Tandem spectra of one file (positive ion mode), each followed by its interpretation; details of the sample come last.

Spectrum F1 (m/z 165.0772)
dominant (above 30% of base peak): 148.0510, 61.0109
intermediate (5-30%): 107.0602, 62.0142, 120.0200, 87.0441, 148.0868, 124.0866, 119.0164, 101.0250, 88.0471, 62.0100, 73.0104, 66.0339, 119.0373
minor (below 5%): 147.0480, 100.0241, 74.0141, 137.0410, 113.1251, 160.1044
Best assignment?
The ion is C6H14NO2S+. What was isolated is the M+1 isotope of that ion. RT 10.9 min.

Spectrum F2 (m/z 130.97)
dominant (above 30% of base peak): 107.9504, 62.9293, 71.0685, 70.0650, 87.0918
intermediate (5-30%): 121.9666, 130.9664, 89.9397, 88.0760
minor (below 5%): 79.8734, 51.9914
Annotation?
Reads as inorganic or metal-containing ion. RT 10.9 min.

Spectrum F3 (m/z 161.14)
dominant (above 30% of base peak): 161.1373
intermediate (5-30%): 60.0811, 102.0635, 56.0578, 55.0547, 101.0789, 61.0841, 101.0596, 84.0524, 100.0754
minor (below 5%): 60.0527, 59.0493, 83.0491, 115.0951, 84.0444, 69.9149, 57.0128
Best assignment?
Small ions: 100.0754 C5H10NO+, 60.0811 C3H10N+. RT 10.9 min.

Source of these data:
Sample origin: Homo sapiens
Mass spectrometer: Q Exactive
Preparation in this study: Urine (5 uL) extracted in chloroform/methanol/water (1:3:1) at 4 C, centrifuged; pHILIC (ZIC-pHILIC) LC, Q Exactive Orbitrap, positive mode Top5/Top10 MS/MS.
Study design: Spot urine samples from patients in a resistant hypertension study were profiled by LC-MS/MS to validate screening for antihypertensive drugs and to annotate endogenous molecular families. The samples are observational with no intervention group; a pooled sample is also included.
This injection: smoking: ExSmoker; material: urine; method: pHILIC, Q Exactive, positive mode MS/MS; extract: chloroform/methanol/water (1:3:1); clinical group: resistant hypertension patients
Dataset: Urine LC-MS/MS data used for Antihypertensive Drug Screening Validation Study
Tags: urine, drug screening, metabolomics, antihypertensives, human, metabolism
